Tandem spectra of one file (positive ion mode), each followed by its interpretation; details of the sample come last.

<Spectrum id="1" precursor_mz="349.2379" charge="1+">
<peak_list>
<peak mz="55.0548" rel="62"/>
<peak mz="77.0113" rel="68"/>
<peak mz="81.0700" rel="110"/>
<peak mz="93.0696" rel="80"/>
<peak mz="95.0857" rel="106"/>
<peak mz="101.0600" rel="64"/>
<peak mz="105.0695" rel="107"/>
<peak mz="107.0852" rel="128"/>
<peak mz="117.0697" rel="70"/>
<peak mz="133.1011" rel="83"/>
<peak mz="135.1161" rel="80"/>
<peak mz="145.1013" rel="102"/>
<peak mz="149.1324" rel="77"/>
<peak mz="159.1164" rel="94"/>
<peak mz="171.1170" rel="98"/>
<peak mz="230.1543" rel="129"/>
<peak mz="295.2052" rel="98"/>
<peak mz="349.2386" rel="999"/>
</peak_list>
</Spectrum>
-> Best ion formula, uncertain: C21H33O4+. This scan alone may not settle the call. Confidence 0.82. Retention time: 3.5 min.
Candidates for C21H32O4 [M+H]+, with the chance of each: CC(=O)OC1CCC2C3CCC4(O)C(=O)CCCC4(C)C3CCC12C: 8%; CC(=O)C1CCC2C1(C)CCC1C23CCC2(O)CC(O)CCC12CO3: 5%; CC(=O)OC1CCC2C3CCC4CC(=O)C(O)CC4(C)C3CCC12C: 4%; none of these: 83%
Peaks: 55.0548 = C4H7+; 81.0700 = C6H9+; 93.0696 = C7H9+; 95.0857 = C7H11+; 101.0600 = C5H9O2+; 105.0695 = C8H9+; 107.0852 = C8H11+; 117.0697 = C9H9+; 133.1011 = C10H13+; 135.1161 = C10H15+; 145.1013 = C11H13+; 149.1324 = C11H17+; 159.1164 = C12H15+; 171.1170 = C13H15+; 295.2052 = C21H27O+ (3 H2O lost); 349.2386 = precursor

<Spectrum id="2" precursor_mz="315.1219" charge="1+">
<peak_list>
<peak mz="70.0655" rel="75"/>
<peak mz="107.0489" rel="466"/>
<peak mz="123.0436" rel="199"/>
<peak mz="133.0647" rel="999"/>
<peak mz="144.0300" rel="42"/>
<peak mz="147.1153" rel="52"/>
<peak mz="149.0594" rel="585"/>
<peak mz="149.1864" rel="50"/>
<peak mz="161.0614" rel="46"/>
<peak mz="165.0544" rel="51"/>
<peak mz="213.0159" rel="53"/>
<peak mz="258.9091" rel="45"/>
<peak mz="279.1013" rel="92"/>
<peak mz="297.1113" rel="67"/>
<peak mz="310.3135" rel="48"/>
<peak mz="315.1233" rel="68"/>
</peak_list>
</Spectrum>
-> Tentatively 6-Hydroxyenterolactone, O=C1OCC(Cc2cccc(O)c2)C1Cc1cc(O)ccc1O or a related isomer (C18H18O5, [M+H]+). Confidence 0.52. Retention time: 3.6 min.
Candidates for C18H18O5 [M+H]+, with the chance of each: 5-Hydroxyenterolactone, O=C1OCC(Cc2cccc(O)c2)C1Cc1cc(O)cc(O)c1: 26%; 4'-Hydroxyenterolactone, O=C1OCC(Cc2ccc(O)c(O)c2)C1Cc1cccc(O)c1: 10%; 4-Hydroxyenterolactone, O=C1OCC(Cc2cccc(O)c2)C1Cc1ccc(O)c(O)c1: 8%; 6'-Hydroxyenterolactone, O=C1OCC(Cc2cc(O)ccc2O)C1Cc1cccc(O)c1: 4%; 6-Hydroxyenterolactone, O=C1OCC(Cc2cccc(O)c2)C1Cc1cc(O)ccc1O: 4%; none of these: 48%
Peaks: 107.0489 = C7H7O+; 123.0436 = C7H7O2+; 133.0647 = C9H9O+; 149.0594 = C9H9O2+; 165.0544 = C9H9O3+; 279.1013 = C18H15O3+ (2 H2O lost); 297.1113 = C18H17O4+ (H2O lost); 315.1233 = precursor

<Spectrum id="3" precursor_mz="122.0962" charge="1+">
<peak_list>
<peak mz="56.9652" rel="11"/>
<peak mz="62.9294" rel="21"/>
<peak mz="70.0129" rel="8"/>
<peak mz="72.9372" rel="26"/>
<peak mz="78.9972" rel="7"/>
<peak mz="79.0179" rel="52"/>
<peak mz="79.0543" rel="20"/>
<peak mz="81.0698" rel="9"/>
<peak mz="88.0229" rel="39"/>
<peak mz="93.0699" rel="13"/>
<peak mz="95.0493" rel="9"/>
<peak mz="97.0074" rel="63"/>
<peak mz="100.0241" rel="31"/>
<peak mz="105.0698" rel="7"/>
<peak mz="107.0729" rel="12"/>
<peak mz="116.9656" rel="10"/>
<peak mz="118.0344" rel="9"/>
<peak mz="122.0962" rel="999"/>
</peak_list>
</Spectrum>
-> The ion is C8H12N+. Retention time: 3.5 min.

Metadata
Organism or sample type: Rattus
Mass spectrometer: Q Exactive
Preparation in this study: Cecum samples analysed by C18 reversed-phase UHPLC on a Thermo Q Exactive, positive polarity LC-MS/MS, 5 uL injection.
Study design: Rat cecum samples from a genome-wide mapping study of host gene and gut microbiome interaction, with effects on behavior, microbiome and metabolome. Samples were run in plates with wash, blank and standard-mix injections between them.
Material: cecum
Method: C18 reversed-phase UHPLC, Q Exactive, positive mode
Dataset: SEED - Rat Cecum
MassIVE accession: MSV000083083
